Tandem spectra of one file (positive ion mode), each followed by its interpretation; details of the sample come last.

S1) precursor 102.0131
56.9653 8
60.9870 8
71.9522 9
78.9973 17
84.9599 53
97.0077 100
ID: Reads as inorganic or metal-containing ion. Retention 111 s.

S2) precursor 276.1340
84.0809 21 C5H10N+
99.0558 8 C4H7N2O+
108.9586 5
110.0718 9 C5H8N3+
129.1026 29 C6H13N2O+
130.0866 6 C6H12NO2+
132.0811 10 C9H10N+
146.0607 9 C9H8NO+
146.8170 5
170.0606 9 C11H8NO+
188.0708 100 C11H10NO2+ loss of C3H8N2O
205.0968 45 C11H13N2O2+ loss of C3H5NO
256.2336 6
276.1369 7 C14H18N3O3+ precursor
ID: Tentatively Alanyl-tryptophan, CC(N)C(=O)NC(Cc1c[nH]c2ccccc12)C(=O)O or a related isomer (C14H17N3O3, [M+H]+). Retention 102 s.
Candidates for C14H17N3O3 [M+H]+, with the chance of each: 70% Alanyl-tryptophan, CC(N)C(=O)NC(Cc1c[nH]c2ccccc12)C(=O)O; 30% none of these

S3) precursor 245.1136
70.0655 100 C4H8N+
72.0811 10 C4H10N+
84.0812 4 C5H10N+
86.0967 18 C5H12N+
245.1128 18 C10H17N2O5+ precursor
ID: Tentatively Prolylglutamic acid, O=C(O)CCC(NC(=O)C1CCCN1)C(=O)O or a related isomer (C10H16N2O5, [M+H]+). Retention 134 s.
Candidates for C10H16N2O5 [M+H]+, with the chance of each: 51% Prolylglutamic acid, O=C(O)CCC(NC(=O)C1CCCN1)C(=O)O; 49% none of these

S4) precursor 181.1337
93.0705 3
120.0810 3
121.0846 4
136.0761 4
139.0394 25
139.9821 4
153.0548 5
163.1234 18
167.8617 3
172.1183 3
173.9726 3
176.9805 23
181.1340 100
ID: Ion formula probably C10H17N2O+. Retention 85 s.

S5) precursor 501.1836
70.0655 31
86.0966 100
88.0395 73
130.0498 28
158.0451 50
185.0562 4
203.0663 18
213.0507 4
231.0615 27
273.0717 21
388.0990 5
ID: Small ions: 158.0451 C6H8NO4+, 130.0498 C5H8NO3+, 88.0395 C3H6NO2+, 86.0966 C5H12N+, 70.0655 C4H8N+. Possible markers: 86.0966 (leucine or isoleucine immonium), 70.0655 (proline immonium). Tentative formulas, best first: C20H29N4O11+, score 0.09. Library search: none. Retention 134 s.

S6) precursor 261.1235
70.0657 5 C4H8N+
72.0812 13 C4H10N+
84.0809 6 C5H10N+
86.0965 13 C5H12N+
89.9520 2
92.0205 3
120.0810 14 C8H10N+
125.0237 2 C6H5O3+
243.1148 3
261.1233 100 C14H17N2O3+ precursor
ID: Likely cyclo(tyrosyl-prolyl), O=C1NC(Cc2ccc(O)cc2)C(=O)N2CCCC12 or a close isomer (C14H16N2O3, [M+H]+). Retention 135 s.
Candidates for C14H16N2O3 [M+H]+, with the chance of each: 79% cyclo(tyrosyl-prolyl), O=C1NC(Cc2ccc(O)cc2)C(=O)N2CCCC12; 21% none of these

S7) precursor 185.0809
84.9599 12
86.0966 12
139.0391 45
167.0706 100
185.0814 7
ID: Neutral losses: H2O to 167.0706, C2H6O to 139.0391. Small ions: 139.0391 C7H7O3+. No confident formula. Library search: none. Retention 88 s.

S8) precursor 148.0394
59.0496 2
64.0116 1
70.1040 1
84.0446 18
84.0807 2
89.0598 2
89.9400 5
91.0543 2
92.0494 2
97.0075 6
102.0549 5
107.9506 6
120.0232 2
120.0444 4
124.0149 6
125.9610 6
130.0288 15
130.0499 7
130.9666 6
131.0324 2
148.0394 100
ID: Ion C8H6NO2+, likely [M+H]+ of C8H5NO2; structure open. Retention 123 s.

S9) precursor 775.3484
70.0655 98 C4H8N+
86.0966 100 C5H12N+
127.0506 6 C5H7N2O2+
171.0773 12 C7H11N2O3+
185.0921 9 C8H13N2O3+
205.0836 4 C8H9N6O+
211.0721 9
213.0862 28 C7H11N5O3+•
286.1373 5
302.1344 96 C12H20N3O6+
403.1819 5
481.0366 4
ID: Ion C31H51N8O15+, likely [M+H]+ of C31H50N8O15; structure open. Retention 136 s.

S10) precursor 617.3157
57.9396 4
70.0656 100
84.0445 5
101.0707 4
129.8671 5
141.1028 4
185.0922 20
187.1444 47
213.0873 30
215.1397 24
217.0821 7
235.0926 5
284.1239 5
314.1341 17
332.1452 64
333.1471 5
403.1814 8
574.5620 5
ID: Small ions: 84.0445 C4H6NO+, 70.0656 C4H8N+. Possible markers: 70.0656 (proline immonium). No confident formula. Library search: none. Retention 122 s.

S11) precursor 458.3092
59.0244 4
70.0655 100 C4H8N+
71.0688 6
72.0812 6 C4H10N+
74.0606 9 C3H8NO+
84.0447 6 C4H6NO+
84.0809 9 C5H10N+
86.0966 37 C5H12N+
98.0602 9 C5H8NO+
98.9006 5
115.0865 7 C5H11N2O+
116.0705 5 C5H10NO2+
120.0807 6 C8H10N+
126.0557 8 C6H8NO2+
129.1025 11 C6H13N2O+
136.0759 5 C8H10NO+
140.0820 8 C6H10N3O+
143.9166 5
197.1034 38 C8H13N4O2+
214.1303 19 C8H16N5O2+
345.2245 9 C14H29N6O4+
458.3097 68 C20H40N7O5+ precursor
ID: Ion formula probably C20H40N7O5+. This spectrum alone may not be enough to confirm it. Retention 131 s.

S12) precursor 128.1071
55.9350 16
84.0810 6 C5H10N+ loss of C2H4O
86.0966 100 C5H12N+ loss of C2H2O
88.9687 5
128.1072 5 C7H14NO+ precursor
ID: Ion C7H14NO+, likely [M+H]+ of C7H13NO; structure open. Retention 144 s.
Candidates for C7H13NO [M+H]+, with the chance of each: 42% 1-acetylpiperidine, CC(=O)N1CCCCC1; 17% N-[(E)-pent-1-enyl]acetamide, CCCC=CNC(C)=O; 6% N-[(E)-pent-2-en-2-yl]acetamide, CCC=C(C)NC(C)=O; 4% N-[(E)-pent-2-en-3-yl]acetamide, CC=C(CC)NC(C)=O; 31% none of these

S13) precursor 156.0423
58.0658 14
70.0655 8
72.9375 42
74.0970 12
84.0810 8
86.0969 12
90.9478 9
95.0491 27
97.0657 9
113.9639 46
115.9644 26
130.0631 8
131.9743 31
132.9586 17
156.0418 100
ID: Ion formula probably C5H11KNO2+. Another ion of the same compound would help confirm this. Much of the strong signal is not assigned to this ion. Retention 96 s.

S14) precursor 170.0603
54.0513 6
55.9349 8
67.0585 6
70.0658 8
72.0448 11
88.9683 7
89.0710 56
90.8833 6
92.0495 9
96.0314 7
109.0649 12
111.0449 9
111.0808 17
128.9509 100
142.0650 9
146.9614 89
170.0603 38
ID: Ion formula C11H8NO+; adduct and structure open. Much of the strong signal is not assigned to this ion. Retention 126 s.

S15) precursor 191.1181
56.9653 2
148.0634 4 C8H8N2O+•
191.1181 100 C11H15N2O+ precursor
ID: Ion formula probably C11H15N2O+. Another ion of the same compound would help confirm this. Retention 128 s.

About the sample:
Organism or sample type: Homo sapiens
Acquired on: Q Exactive
Preparation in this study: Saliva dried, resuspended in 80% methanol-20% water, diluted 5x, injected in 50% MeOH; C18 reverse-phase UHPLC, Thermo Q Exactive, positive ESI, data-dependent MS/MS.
Extract: 80% methanol
Material: saliva
Time: 19:00 h
Dataset: SEED - Saliva Dataset
Repository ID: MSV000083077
